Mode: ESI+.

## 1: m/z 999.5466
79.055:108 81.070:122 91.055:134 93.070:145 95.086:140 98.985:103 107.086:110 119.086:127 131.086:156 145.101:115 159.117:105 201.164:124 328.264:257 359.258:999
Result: Ion formula probably C50H85N2O14P2+. Another ion of the same compound would help confirm this. Retention time: 894 s.
Peaks: 201.164: C15H21+ | 159.117: C12H15+ | 145.101: C11H13+ | 131.086: C10H11+ | 119.086: C9H11+ | 107.086: C8H11+ | 98.985: H4O4P+ | 95.086: C7H11+ | 93.070: C7H9+ | 91.055: C7H7+ | 81.070: C6H9+ | 79.055: C6H7+

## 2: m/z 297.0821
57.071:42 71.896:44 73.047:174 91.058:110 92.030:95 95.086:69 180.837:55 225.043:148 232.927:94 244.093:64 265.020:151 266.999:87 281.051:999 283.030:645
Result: Reads as iron adduct ion (FeC10H25O4S+). Retention time: 887 s.

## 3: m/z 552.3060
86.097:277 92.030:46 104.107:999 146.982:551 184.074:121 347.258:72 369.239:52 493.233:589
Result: A weak lead: LPC 19:4, C27H48NO7P, [M+Na]+. Another ion of the same compound would help confirm this. Retention time: 892 s.
Peaks: 493.233: C24H39NaO7P+ (loss of C3H9N) | 347.258: C20H36NaO3+ | 146.982: C2H5NaO4P+ | 104.107: C5H14NO+ | 86.097: C5H12N+

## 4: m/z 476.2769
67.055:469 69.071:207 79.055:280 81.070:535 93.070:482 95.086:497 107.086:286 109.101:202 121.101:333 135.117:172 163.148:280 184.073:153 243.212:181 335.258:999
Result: Composition C23H43NO7P+; not identified further. Class: Glycerophospholipids. Retention time: 887 s.
Peaks: 243.212: C18H27+ | 184.073: C5H15NO4P+ | 163.148: C12H19+ | 135.117: C10H15+ | 121.101: C9H13+ | 109.101: C8H13+ | 107.086: C8H11+ | 95.086: C7H11+ | 93.070: C7H9+ | 81.070: C6H9+ | 79.055: C6H7+ | 69.071: C5H9+ | 67.055: C5H7+

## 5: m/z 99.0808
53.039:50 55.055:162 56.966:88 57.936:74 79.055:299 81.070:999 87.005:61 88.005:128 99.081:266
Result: Likely formula C6H10O ([M+H]+, ion C6H11O+). Retention time: 903 s.
Structure candidates for C6H10O [M+H]+, most likely first: Cyclohexanone, O=C1CCCCC1: 0.10 | not listed: 0.90
Peaks: 99.081: C6H11O+ (precursor) | 81.070: C6H9+ (loss of H2O) | 55.055: C4H7+ (loss of C2H4O) | 53.039: C4H5+ (loss of C2H6O)

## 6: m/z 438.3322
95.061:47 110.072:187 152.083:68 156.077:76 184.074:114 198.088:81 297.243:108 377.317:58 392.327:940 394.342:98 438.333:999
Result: Ion formula probably C24H44N3O4+. Retention time: 878 s.

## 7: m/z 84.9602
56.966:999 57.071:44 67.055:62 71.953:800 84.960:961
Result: Likely inorganic or metal-containing ion. A better scan would help confirm this. Retention time: 906 s.

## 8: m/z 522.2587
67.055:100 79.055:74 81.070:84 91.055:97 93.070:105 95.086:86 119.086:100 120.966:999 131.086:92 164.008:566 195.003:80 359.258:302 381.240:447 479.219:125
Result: Composition C25H42NNaO7P+; not identified further. Retention time: 879 s.

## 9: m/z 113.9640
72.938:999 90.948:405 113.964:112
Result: Reads as iron adduct ion (FeC2H4NO+). Retention time: 877 s.

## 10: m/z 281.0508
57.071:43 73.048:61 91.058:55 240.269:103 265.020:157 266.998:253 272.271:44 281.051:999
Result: Likely siloxane background ion. Retention time: 883 s.

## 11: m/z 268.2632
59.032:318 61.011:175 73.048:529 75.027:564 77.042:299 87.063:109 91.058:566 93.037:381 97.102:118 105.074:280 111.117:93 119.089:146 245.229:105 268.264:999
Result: Ion formula probably C17H34NO+. Some main peaks are unassigned, so the spectrum may be mixed. Retention time: 879 s.

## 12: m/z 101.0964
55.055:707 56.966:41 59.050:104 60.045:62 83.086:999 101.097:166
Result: Likely formula C6H12O ([M+H]+, ion C6H13O+). Retention time: 894 s.
Structure candidates for C6H12O [M+H]+, most likely first: Ethyl isopropyl ketone, CCC(=O)C(C)C: 0.12 | Methyl isobutyl ketone, CC(=O)CC(C)C: 0.03 | not listed: 0.85
Peaks: 101.097: C6H13O+ (precursor) | 83.086: C6H11+ (loss of H2O) | 59.050: C3H7O+ (loss of C3H6) | 55.055: C4H7+ (loss of C2H6O)

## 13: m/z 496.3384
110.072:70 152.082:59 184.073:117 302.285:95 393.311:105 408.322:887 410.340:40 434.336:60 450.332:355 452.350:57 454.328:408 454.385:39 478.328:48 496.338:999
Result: Ion formula probably C26H46N3O6+. A better scan would help confirm this. Retention time: 891 s.

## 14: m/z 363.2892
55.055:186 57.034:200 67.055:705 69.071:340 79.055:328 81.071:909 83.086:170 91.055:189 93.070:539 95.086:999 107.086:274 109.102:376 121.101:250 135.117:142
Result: Likely formula C23H40O4 ([M+H-H2O]+, ion C23H39O3+). Retention time: 898 s.
Peaks: 135.117: C10H15+ | 121.101: C9H13+ | 109.102: C8H13+ | 107.086: C8H11+ | 95.086: C7H11+ | 93.070: C7H9+ | 91.055: C7H7+ | 83.086: C6H11+ | 81.071: C6H9+ | 79.055: C6H7+ | 69.071: C5H9+ | 67.055: C5H7+ | 57.034: C3H5O+ | 55.055: C4H7+

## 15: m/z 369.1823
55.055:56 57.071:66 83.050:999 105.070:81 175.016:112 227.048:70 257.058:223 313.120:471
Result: Ion formula probably C19H30O5P+. Retention time: 909 s.
Structure candidates for C19H29O5P [M+H]+, most likely first: CC(C)(C)c1ccc(OP2(=O)OCC3(COC3)CO2)c(C(C)(C)C)c1 (in silico): 0.14 | not listed: 0.86
Peaks: 257.058: C11H14O5P+ (loss of C8H16) | 227.048: C10H12O4P+ (loss of C9H18O) | 175.016: C6H8O4P+ (loss of C13H22O) | 105.070: C8H9+ | 83.050: C5H7O+ | 57.071: C4H9+ | 55.055: C4H7+

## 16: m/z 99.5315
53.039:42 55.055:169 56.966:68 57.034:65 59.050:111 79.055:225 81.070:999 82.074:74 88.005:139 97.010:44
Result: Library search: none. No confident formula. Retention time: 881 s.

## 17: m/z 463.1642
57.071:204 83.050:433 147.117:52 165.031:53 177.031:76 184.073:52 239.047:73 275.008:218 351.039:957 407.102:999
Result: Likely formula C20H32O8P2 ([M+H]+, ion C20H33O8P2+). Retention time: 887 s.

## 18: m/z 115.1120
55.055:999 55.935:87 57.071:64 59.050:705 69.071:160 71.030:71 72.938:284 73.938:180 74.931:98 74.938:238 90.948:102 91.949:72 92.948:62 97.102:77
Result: Likely formula C7H14O ([M+H]+, ion C7H15O+). Retention time: 877 s.
Structure candidates for C7H14O [M+H]+, most likely first: 5-Methyl-2-hexanone, CC(=O)CCC(C)C: 0.20 | Heptanal, CCCCCCC=O: 0.09 | 4-methyl-2-hexanone, CCC(C)CC(C)=O: 0.06 | 3-Heptanone, CCCCC(=O)CC: 0.05 | 5-Methylhexan-3-one, CCC(=O)CC(C)C: 0.03 | not listed: 0.57
Peaks: 97.102: C7H13+ (loss of H2O) | 69.071: C5H9+ (loss of C2H6O) | 59.050: C3H7O+ (loss of C4H8) | 57.071: C4H9+ (loss of C3H6O) | 55.055: C4H7+ (loss of C3H8O)

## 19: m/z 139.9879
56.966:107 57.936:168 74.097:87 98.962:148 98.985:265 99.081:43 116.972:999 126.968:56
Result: Likely inorganic or metal-containing ion. Retention time: 909 s.

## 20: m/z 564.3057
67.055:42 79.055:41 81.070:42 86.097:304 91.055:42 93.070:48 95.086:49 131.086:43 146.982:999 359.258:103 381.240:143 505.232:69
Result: Probably LPC 20:5, C28H48NO7P, as [M+Na]+. Retention time: 883 s.
Peaks: 359.258: C21H36NaO3+ | 146.982: C2H5NaO4P+ | 131.086: C10H11+ | 95.086: C7H11+ | 93.070: C7H9+ | 91.055: C7H7+ | 86.097: C5H12N+ | 81.070: C6H9+ | 79.055: C6H7+ | 67.055: C5H7+

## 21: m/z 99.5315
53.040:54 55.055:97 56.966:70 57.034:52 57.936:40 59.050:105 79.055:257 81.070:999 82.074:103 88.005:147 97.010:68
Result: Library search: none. No confident formula. Retention time: 907 s.

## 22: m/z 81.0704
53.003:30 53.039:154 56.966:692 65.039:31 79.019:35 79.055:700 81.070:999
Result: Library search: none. No confident formula. Mass differences fit C2H4 to 53.039. By mass alone: 79.055 C6H7+. Retention time: 903 s.

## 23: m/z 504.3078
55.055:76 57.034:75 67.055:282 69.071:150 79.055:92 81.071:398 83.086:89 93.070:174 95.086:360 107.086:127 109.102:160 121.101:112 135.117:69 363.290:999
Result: Composition C25H47NO7P+; not identified further. Class: Glycerophospholipids. Retention time: 896 s.
Peaks: 135.117: C10H15+ | 121.101: C9H13+ | 109.102: C8H13+ | 107.086: C8H11+ | 95.086: C7H11+ | 93.070: C7H9+ | 83.086: C6H11+ | 81.071: C6H9+ | 79.055: C6H7+ | 69.071: C5H9+ | 67.055: C5H7+ | 57.034: C3H5O+ | 55.055: C4H7+

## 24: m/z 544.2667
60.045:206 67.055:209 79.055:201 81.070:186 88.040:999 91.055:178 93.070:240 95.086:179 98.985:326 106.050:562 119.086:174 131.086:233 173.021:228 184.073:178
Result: Probably LPS 20:5, C26H42NO9P, as [M+H]+. Retention time: 882 s.
Peaks: 184.073: C5H15NO4P+ | 173.021: C3H10O6P+ | 131.086: C10H11+ | 119.086: C9H11+ | 106.050: C3H8NO3+ | 98.985: H4O4P+ | 95.086: C7H11+ | 93.070: C7H9+ | 91.055: C7H7+ | 88.040: C3H6NO2+ | 81.070: C6H9+ | 79.055: C6H7+ | 67.055: C5H7+ | 60.045: C2H6NO+

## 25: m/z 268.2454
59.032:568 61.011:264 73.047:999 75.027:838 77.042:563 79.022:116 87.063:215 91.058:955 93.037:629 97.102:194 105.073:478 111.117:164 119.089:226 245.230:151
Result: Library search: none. No confident formula. Retention time: 893 s.

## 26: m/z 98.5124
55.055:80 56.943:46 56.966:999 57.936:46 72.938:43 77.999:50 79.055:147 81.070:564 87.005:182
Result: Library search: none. No confident formula. Retention time: 910 s.

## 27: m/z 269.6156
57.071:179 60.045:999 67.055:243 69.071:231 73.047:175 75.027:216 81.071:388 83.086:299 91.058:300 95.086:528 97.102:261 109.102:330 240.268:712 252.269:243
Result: Likely inorganic or metal-containing ion. A better scan would help confirm this. Retention time: 881 s.

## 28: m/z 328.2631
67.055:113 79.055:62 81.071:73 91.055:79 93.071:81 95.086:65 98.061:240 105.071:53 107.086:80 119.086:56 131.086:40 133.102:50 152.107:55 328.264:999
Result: Ion formula probably C22H34NO+. Retention time: 895 s.
Structure candidates for C22H33NO [M+H]+, most likely first: CCC=CCC=CCC=CCC=CCC=CCCCC1=NCCO1 (in silico): 0.06 | not listed: 0.94
Peaks: 328.264: C22H34NO+ (precursor) | 152.107: C9H14NO+ (loss of C13H20) | 133.102: C10H13+ (loss of C12H21NO) | 131.086: C10H11+ (loss of C12H23NO) | 119.086: C9H11+ | 107.086: C8H11+ | 105.071: C8H9+ | 98.061: C5H8NO+ | 95.086: C7H11+ | 93.071: C7H9+ | 91.055: C7H7+ | 81.071: C6H9+ | 79.055: C6H7+ | 67.055: C5H7+

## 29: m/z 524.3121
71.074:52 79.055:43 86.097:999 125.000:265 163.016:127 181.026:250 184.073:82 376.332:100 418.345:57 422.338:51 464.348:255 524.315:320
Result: Ion formula probably C28H47NO6P+. Retention time: 885 s.
Structure candidates for C28H47NO6P [M]+, most likely first: CCC=CCC=CCC=CCC=CCC=CCCCC(=O)OC=CCOP(=O)(O)OCC[N+](C)(C)C: 0.24 | not listed: 0.76
Peaks: 524.315: C28H47NO6P+ (precursor) | 184.073: C5H15NO4P+ | 181.026: C5H10O5P+ | 163.016: C5H8O4P+ | 125.000: C2H6O4P+ | 86.097: C5H12N+ | 79.055: C6H7+

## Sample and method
Sample origin: Caenorhabditis elegans
Instrument: Q Exactive HF
Study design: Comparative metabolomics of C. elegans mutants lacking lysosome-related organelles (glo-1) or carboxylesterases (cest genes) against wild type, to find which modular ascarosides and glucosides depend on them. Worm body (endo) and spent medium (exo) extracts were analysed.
Preparation in this study: Methanol extraction of lyophilized worm pellets or spent medium; Vanquish UHPLC, Hypersil GOLD C18, water-acetonitrile with 0.1% formic acid; Q Exactive HF, positive mode, MS2 acquisition.
Method: MS2 acquisition: top5
Material: worm body (endo-metabolome)
Genotype: glo-1 null mutant
Dataset: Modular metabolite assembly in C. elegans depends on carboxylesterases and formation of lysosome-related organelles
Keywords: metabolomics, C. elegans, carboxylesterase, biosynthesis, Lysosome related organelles, Gut granules
Repository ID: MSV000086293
